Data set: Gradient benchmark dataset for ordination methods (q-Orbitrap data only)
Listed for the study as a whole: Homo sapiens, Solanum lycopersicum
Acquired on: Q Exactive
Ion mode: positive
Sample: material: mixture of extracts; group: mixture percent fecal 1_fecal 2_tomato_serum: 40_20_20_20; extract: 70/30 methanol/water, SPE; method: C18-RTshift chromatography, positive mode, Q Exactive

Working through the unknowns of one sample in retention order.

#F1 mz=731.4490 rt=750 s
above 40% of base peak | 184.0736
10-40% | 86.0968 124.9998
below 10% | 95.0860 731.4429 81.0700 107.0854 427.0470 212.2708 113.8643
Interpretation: Fragments with one fitting formula: 107.0854 C8H11+, 95.0860 C7H11+, 86.0968 C5H12N+, 81.0700 C6H9+.

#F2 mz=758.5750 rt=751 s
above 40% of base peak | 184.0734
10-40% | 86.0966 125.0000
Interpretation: Fragments with one fitting formula: 86.0966 C5H12N+. Tentative formulas, best first: C40H81NNaO10+ (100% of fragment height).

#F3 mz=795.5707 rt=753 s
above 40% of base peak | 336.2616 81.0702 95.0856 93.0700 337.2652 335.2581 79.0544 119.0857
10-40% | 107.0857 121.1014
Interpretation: Fragments with one fitting formula: 119.0857 C9H11+, 107.0857 C8H11+, 95.0856 C7H11+, 93.0700 C7H9+, 81.0702 C6H9+, 79.0544 C6H7+.

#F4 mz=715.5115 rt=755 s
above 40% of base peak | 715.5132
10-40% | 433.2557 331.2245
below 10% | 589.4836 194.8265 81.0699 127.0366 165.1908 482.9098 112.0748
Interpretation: Ion formula probably C41H72NaO8+. Another ion of the same compound would help confirm this.
Fragment ions: 715.5132 C41H72NaO8+ (precursor) | 589.4836 C37H65O5+ | 433.2557 C23H38NaO6+ | 331.2245 C19H32NaO3+ | 127.0366 C4H8NaO3+ | 81.0699 C6H9+

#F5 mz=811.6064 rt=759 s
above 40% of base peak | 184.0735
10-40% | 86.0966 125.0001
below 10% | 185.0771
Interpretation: Likely the lipid PC 38:4 (C46H84NO8P, [M+H]+). What was isolated is the M+1 isotope of that ion.

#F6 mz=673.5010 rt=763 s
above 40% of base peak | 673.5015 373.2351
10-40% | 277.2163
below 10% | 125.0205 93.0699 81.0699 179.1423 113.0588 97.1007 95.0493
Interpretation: Fragments with one fitting formula: 95.0493 C6H7O+, 93.0699 C7H9+, 81.0699 C6H9+.

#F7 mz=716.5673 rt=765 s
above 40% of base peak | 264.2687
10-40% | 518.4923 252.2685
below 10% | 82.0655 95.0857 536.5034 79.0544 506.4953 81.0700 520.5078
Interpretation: Likely the lipid HexCer 34:1;O3 (C40H77NO9, [M+H]+).
Fragment ions: 536.5034 C34H66NO3+ | 520.5078 C34H66NO2+ | 518.4923 C34H64NO2+ | 264.2687 C18H34N+ | 252.2685 C17H34N+ | 95.0857 C7H11+ | 82.0655 C5H8N+ | 81.0700 C6H9+ | 79.0544 C6H7+

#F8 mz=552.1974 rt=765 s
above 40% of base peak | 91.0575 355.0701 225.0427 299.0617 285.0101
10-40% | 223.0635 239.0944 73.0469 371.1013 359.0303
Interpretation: Reads as siloxane background ion.

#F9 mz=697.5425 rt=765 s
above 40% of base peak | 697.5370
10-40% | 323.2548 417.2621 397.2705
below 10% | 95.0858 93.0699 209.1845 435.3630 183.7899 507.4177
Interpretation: Fragments with one fitting formula: 95.0858 C7H11+, 93.0699 C7H9+.

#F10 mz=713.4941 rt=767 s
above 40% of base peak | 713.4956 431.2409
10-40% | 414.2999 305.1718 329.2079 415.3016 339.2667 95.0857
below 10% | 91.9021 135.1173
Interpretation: Fragments with one fitting formula: 95.0857 C7H11+.

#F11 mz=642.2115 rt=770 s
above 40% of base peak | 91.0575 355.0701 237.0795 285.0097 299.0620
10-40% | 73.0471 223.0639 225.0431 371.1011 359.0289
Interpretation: Reads as siloxane background ion.

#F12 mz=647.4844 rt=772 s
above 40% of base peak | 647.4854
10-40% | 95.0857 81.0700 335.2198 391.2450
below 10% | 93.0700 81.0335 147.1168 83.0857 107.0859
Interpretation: Fragments with one fitting formula: 147.1168 C11H15+, 107.0859 C8H11+, 95.0857 C7H11+, 93.0700 C7H9+, 83.0857 C6H11+, 81.0700 C6H9+, 81.0335 C5H5O+.

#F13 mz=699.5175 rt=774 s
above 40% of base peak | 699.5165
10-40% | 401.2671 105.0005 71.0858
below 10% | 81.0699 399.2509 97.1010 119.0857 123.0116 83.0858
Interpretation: Fragments with one fitting formula: 119.0857 C9H11+, 97.1010 C7H13+, 83.0858 C6H11+, 81.0699 C6H9+, 71.0858 C5H11+.

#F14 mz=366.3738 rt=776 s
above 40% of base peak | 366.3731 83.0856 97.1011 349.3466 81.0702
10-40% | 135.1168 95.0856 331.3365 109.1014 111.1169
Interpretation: Likely formula C24H47NO ([M+H]+, ion C24H48NO+). Class: Fatty Acyls.
Fragment ions: 366.3731 C24H48NO+ (precursor) | 349.3466 C24H45O+ | 331.3365 C24H43+ | 111.1169 C8H15+ | 109.1014 C8H13+ | 97.1011 C7H13+ | 95.0856 C7H11+ | 83.0856 C6H11+ | 81.0702 C6H9+

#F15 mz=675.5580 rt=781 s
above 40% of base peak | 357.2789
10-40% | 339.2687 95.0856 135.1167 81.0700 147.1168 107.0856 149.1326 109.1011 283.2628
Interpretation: Ion formula probably C42H75O6+. A better scan would help confirm this.
Fragment ions: 357.2789 C24H37O2+ | 339.2687 C24H35O+ | 283.2628 C18H35O2+ | 149.1326 C11H17+ | 147.1168 C11H15+ | 109.1011 C8H13+ | 107.0856 C8H11+ | 95.0856 C7H11+ | 81.0700 C6H9+
